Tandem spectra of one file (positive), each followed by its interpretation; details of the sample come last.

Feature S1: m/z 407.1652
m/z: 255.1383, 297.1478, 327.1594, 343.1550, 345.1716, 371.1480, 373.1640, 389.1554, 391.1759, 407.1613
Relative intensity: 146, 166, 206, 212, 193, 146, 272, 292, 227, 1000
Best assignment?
Neutral losses: H2O to 389.1554. No formula scored well. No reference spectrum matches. Retention 358 s.

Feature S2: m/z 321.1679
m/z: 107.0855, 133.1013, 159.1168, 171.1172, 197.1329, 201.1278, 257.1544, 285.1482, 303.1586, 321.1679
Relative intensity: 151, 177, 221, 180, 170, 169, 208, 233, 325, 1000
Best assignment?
Neutral losses: H2O to 303.1586, 2 H2O to 285.1482, C6H10O5 to 159.1168. Best ion formula, uncertain: C18H25O5+. Retention 396 s.

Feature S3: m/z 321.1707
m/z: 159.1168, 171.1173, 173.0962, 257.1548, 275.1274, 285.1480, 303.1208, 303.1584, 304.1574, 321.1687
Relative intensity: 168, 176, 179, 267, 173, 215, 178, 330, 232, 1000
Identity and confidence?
Neutral losses: CH2O2 + H2O to 257.1548, C6H10O5 to 159.1168. Fragments: 303.1584 C18H23O4+, 285.1480 C18H21O3+, 257.1548 C17H21O2+. Ion C18H25O5+, likely [M+H]+ of C18H24O5; structure open. Retention 368 s.

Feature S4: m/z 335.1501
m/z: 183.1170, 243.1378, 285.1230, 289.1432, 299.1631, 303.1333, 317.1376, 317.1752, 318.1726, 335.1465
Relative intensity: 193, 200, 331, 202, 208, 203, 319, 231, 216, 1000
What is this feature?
Best ion formula, uncertain: C18H23O6+. This scan alone may not settle the call. Retention 358 s.

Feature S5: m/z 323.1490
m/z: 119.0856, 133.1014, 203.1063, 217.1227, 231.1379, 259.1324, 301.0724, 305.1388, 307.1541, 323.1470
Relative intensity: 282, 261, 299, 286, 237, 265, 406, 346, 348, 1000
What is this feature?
Neutral losses: H2O to 305.1388, CH2O2 + H2O to 259.1324. Ion C17H23O6+, likely [M+H]+ of C17H22O6; structure open. Retention 367 s.

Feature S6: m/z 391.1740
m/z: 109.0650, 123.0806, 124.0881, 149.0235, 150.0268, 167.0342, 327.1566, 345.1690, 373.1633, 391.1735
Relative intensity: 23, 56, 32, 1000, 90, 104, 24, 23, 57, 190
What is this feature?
Main product ions: 167.0342 C8H7O4+, 149.0235 C8H5O3+. Ion C21H27O7+, likely [M+H]+ of C21H26O7; structure open. Retention 359 s.

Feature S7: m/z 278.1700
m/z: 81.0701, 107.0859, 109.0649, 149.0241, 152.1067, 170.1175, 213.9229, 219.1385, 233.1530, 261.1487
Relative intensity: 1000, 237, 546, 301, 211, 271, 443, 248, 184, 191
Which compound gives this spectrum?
Fragments with one fitting formula: 107.0859 C8H11+, 81.0701 C6H9+. No formula scored well. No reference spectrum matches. Retention 368 s.

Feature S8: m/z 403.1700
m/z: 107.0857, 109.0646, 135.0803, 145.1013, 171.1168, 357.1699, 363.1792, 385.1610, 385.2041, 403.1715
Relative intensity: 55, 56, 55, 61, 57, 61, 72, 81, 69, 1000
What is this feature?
Neutral losses: H2O to 385.1610. Ion C20H28NaO7+, likely [M+Na]+ of C20H28O7; structure open. This scan alone may not settle the call. Retention 389 s.
Candidates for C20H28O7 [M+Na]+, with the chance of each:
  Chaparrin, CC1=CC(O)C(O)C2(C)C1CC1OC(=O)CC3C(C)C(O)C4(O)OCC13C42: 11%
  none of these: 89%

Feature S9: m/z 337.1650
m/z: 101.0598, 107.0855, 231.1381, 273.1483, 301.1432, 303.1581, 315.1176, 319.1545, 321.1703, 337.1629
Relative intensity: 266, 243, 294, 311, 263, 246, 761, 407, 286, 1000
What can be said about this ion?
Neutral losses: H2O to 319.1545, 2 H2O to 301.1432, CH2O2 + H2O to 273.1483. Main product ions: 319.1545 C18H23O5+, 273.1483 C17H21O3+, 231.1381 C15H19O2+, 101.0598 C5H9O2+. Ion C18H25O6+, likely [M+H]+ of C18H24O6; structure open. Retention 370 s.
Candidates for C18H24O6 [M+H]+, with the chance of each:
  Dihydrotetrodecamycin, CC1OC(=O)C2=C1OC1C(O)C3(O)CCCCC3C(C)(C2=O)C1C: 4%
  CC(O)C1OC(=O)CC2C3(C)CCCC4(C)C(=O)OC(C43)C3OC132 (in silico): 3%
  CCCC1C2=C(CCC3=C(CC1CC)C(=O)OC3O)C(O)OC2=O: 3%
  none of these: 90%

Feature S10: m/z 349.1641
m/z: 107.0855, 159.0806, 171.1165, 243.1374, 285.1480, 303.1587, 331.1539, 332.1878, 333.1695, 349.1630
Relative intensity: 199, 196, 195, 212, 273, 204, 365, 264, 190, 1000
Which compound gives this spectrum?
Neutral losses: H2O to 331.1539, CH2O2 to 303.1587, CH2O2 + H2O to 285.1480. Assigned ions: 331.1539 C19H23O5+, 285.1480 C18H21O3+, 243.1374 C16H19O2+. Ion C19H25O6+, likely [M+H]+ of C19H24O6; structure open. Retention 377 s.

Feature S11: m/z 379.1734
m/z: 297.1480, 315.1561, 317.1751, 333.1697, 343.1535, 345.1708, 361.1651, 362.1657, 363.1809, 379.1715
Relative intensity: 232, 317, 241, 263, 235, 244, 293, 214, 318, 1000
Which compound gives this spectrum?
Reads as calcium adduct ion (CaC15H33NO5S+). Retention 387 s.

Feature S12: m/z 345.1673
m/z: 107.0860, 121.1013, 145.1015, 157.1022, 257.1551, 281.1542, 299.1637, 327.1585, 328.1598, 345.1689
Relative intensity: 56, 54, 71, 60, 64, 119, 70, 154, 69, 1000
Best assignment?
Neutral losses: H2O to 327.1585, CH2O2 to 299.1637. Ion formula C20H25O5+; adduct and structure open. This scan alone may not settle the call. Retention 386 s.

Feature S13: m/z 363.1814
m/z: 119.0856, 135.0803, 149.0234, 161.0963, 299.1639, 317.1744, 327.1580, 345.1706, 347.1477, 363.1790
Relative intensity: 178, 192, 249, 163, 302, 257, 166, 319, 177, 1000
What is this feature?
Neutral losses: H2O to 345.1706. Fragments: 345.1706 C20H25O5+, 317.1744 C19H25O4+, 299.1639 C19H23O3+, 149.0234 C8H5O3+. Ion C20H27O6+, likely [M+H]+ of C20H26O6; structure open. Retention 388 s.

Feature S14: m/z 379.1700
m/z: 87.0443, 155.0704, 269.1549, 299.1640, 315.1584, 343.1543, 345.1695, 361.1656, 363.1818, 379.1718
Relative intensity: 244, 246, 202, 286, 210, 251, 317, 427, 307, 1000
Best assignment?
Fragments with one fitting formula: 87.0443 C4H7O2+. No formula scored well. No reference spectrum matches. Retention 375 s.

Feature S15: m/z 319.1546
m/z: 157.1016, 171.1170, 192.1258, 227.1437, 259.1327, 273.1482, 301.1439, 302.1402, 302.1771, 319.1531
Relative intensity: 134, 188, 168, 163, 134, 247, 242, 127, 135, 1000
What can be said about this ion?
Neutral losses: H2O to 301.1439, CH2O2 to 273.1482, C2H4O2 to 259.1327, C6H10O5 to 157.1016. Peaks explained: 301.1439 C18H21O4+, 273.1482 C17H21O3+, 171.1170 C13H15+. Ion C18H23O5+, likely [M+H]+ of C18H22O5; structure open. Retention 362 s.

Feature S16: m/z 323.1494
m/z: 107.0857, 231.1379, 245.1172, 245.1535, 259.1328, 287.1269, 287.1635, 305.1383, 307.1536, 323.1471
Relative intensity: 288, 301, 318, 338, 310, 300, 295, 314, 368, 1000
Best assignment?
Neutral losses: H2O to 305.1383, CH2O2 + H2O to 259.1328. Fragment formulas: 305.1383 C17H21O5+, 287.1269 C17H19O4+, 259.1328 C16H19O3+, 245.1535 C16H21O2+, 245.1172 C15H17O3+, 231.1379 C15H19O2+. Ion C17H23O6+, likely [M+H]+ of C17H22O6; structure open. Retention 361 s.

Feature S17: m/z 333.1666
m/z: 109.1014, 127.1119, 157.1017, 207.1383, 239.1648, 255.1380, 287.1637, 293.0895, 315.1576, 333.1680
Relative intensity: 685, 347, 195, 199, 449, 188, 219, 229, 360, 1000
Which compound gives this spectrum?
Neutral losses: H2O to 315.1576. Fragments: 239.1648 C14H23O3+, 109.1014 C8H13+. Best ion formula, uncertain: C17H26NaO5+. Retention 394 s.

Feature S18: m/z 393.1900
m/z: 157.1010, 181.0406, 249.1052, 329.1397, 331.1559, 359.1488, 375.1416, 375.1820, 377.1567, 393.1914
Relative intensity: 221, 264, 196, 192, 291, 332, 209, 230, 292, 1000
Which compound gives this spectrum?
Fragment formulas: 375.1820 C21H27O6+, 359.1488 C20H23O6+, 331.1559 C19H23O5+. Ion C21H29O7+, likely [M+H]+ of C21H28O7; structure open. Retention 366 s.

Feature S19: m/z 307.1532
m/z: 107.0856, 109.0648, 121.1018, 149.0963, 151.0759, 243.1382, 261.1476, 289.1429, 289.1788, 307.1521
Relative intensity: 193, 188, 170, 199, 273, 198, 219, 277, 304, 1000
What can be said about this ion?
Neutral losses: H2O to 289.1429, CH2O2 to 261.1476, CH2O2 + H2O to 243.1382. Assigned ions: 289.1429 C17H21O4+, 261.1476 C16H21O3+, 243.1382 C16H19O2+, 151.0759 C9H11O2+, 149.0963 C10H13O+, 107.0856 C8H11+. Ion formula C17H23O5+; adduct and structure open. Retention 393 s.

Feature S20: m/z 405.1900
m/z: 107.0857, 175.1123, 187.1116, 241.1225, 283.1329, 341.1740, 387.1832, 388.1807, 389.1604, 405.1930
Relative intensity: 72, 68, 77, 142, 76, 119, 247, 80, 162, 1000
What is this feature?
Neutral losses: CH2O2 + H2O to 341.1740. Peaks explained: 389.1604 C21H25O7+, 341.1740 C21H25O4+, 241.1225 C16H17O2+. Ion formula C22H29O7+; adduct and structure open. Retention 370 s.

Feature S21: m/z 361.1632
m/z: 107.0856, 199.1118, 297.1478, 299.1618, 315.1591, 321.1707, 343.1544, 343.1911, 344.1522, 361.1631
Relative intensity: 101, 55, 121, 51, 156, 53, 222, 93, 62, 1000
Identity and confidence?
Neutral losses: H2O to 343.1544, CH2O2 to 315.1591, CH2O2 + H2O to 297.1478, C6H10O5 to 199.1118. Assigned ions: 343.1544 C20H23O5+, 315.1591 C19H23O4+, 297.1478 C19H21O3+. Ion C20H25O6+, likely [M+H]+ of C20H24O6; structure open. Retention 376 s.

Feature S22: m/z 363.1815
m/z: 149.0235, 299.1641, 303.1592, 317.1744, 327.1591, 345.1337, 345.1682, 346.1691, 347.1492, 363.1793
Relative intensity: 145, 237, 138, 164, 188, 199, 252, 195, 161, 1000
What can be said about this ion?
Neutral losses: 2 H2O to 327.1591, C2H4O2 to 303.1592, CH2O2 + H2O to 299.1641. Fragment formulas: 345.1682 C20H25O5+, 299.1641 C19H23O3+. Ion C20H27O6+, likely [M+H]+ of C20H26O6; structure open. Retention 367 s.

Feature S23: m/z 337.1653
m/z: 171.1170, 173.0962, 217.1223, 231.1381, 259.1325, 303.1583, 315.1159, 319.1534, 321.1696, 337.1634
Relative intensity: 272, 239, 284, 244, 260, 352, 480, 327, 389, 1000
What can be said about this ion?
Fragment formulas: 319.1534 C18H23O5+, 259.1325 C16H19O3+, 231.1381 C15H19O2+, 217.1223 C14H17O2+, 173.0962 C12H13O+, 171.1170 C13H15+. Ion C18H25O6+, likely [M+H]+ of C18H24O6; structure open. Retention 397 s.

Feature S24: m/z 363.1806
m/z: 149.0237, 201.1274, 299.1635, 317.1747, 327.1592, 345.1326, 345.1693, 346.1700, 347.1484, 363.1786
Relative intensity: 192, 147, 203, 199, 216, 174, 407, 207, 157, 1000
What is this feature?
Neutral losses: H2O to 345.1693, 2 H2O to 327.1592, CH2O2 to 317.1747, CH2O2 + H2O to 299.1635. Peaks explained: 345.1693 C20H25O5+, 327.1592 C20H23O4+, 317.1747 C19H25O4+, 299.1635 C19H23O3+. Ion C20H27O6+, likely [M+H]+ of C20H26O6; structure open. Retention 360 s.

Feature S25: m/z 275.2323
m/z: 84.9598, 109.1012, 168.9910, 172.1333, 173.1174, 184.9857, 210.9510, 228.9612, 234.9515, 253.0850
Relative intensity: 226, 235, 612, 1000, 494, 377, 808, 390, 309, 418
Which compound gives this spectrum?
No formula scored well. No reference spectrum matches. Retention 365 s.

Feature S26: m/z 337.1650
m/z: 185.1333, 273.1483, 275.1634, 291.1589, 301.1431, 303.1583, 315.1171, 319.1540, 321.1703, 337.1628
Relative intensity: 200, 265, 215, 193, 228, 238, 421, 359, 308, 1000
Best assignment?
Neutral losses: H2O to 319.1540, 2 H2O to 301.1431, CH2O2 to 291.1589, CH2O2 + H2O to 273.1483. Assigned ions: 319.1540 C18H23O5+, 301.1431 C18H21O4+, 273.1483 C17H21O3+. Ion C18H25O6+, likely [M+H]+ of C18H24O6; structure open. Retention 392 s.

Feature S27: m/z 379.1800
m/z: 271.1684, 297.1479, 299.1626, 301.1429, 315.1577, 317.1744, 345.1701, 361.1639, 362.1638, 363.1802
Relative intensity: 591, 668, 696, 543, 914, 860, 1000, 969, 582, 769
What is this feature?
Reads as calcium adduct ion (CaC16H34NO4Cl+). Retention 381 s.

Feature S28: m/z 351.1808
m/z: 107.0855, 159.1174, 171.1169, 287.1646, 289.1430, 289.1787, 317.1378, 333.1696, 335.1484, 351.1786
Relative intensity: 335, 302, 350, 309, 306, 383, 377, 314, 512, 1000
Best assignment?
Neutral losses: H2O to 333.1696, CH2O2 + H2O to 287.1646, C6H12O6 to 171.1169. Assigned ions: 335.1484 C18H23O6+, 317.1378 C18H21O5+, 289.1787 C18H25O3+, 171.1169 C13H15+. Ion C19H27O6+, likely [M+H]+ of C19H26O6; structure open. Retention 389 s.

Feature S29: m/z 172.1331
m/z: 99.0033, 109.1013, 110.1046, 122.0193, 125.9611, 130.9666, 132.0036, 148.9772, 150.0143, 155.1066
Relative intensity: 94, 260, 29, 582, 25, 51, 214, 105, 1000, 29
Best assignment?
Ion formula C9H18NO2+; adduct and structure open. This scan alone may not settle the call. Much of the strong signal is not assigned to this ion. Retention 377 s.

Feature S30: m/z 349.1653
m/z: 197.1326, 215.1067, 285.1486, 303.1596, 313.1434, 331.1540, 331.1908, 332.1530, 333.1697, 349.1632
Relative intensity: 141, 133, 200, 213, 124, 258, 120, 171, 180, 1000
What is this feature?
Neutral losses: H2O to 331.1540, 2 H2O to 313.1434, CH2O2 to 303.1596, CH2O2 + H2O to 285.1486. Main product ions: 331.1540 C19H23O5+, 303.1596 C18H23O4+, 285.1486 C18H21O3+. Ion C19H25O6+, likely [M+H]+ of C19H24O6; structure open. Retention 360 s.

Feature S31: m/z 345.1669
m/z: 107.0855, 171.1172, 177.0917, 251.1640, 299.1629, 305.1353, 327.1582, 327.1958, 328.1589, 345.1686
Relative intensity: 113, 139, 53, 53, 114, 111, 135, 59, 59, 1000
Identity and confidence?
Neutral losses: H2O to 327.1582, CH2O2 to 299.1629. Best ion formula, uncertain: C20H25O5+. This scan alone may not settle the call. Retention 394 s.

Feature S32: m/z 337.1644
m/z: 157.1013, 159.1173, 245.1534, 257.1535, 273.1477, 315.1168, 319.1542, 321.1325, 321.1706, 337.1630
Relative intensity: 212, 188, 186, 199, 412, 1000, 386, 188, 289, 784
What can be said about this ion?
Neutral losses: H2O to 319.1542, CH2O2 + H2O to 273.1477, C6H12O6 to 157.1013. Assigned ions: 319.1542 C18H23O5+, 273.1477 C17H21O3+, 157.1013 C12H13+. Ion C18H25O6+, likely [M+H]+ of C18H24O6; structure open. Retention 364 s.
Candidates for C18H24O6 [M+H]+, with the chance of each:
  Dihydrotetrodecamycin, CC1OC(=O)C2=C1OC1C(O)C3(O)CCCCC3C(C)(C2=O)C1C: 4%
  CC(O)C1OC(=O)CC2C3(C)CCCC4(C)C(=O)OC(C43)C3OC132 (in silico): 3%
  CCCC1C2=C(CCC3=C(CC1CC)C(=O)OC3O)C(O)OC2=O: 3%
  none of these: 90%

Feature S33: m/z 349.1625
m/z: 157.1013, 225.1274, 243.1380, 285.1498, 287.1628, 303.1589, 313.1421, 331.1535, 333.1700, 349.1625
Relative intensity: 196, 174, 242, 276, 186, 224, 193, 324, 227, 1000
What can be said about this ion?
Neutral losses: H2O to 331.1535, 2 H2O to 313.1421, CH2O2 to 303.1589. Fragment formulas: 331.1535 C19H23O5+, 303.1589 C18H23O4+, 285.1498 C18H21O3+, 243.1380 C16H19O2+. Ion C19H25O6+, likely [M+H]+ of C19H24O6; structure open. Retention 383 s.

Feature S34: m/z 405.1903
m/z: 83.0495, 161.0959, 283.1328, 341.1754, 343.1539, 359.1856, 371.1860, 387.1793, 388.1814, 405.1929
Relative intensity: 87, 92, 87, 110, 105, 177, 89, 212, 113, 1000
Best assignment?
Neutral losses: H2O to 387.1793, CH2O2 to 359.1856, CH2O2 + H2O to 341.1754. Main product ions: 387.1793 C22H27O6+, 359.1856 C21H27O5+, 343.1539 C20H23O5+, 341.1754 C21H25O4+. Best ion formula, uncertain: C22H29O7+. Retention 397 s.

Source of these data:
Source given for the study: environmental samples
Mass spectrometer: Q Exactive
Preparation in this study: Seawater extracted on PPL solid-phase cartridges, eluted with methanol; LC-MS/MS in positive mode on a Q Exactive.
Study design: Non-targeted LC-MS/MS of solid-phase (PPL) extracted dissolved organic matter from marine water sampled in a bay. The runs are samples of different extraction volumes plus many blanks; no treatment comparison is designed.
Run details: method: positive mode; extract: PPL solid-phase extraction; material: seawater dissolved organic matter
Title: Marine DOM Hawaii K-Bay Survey
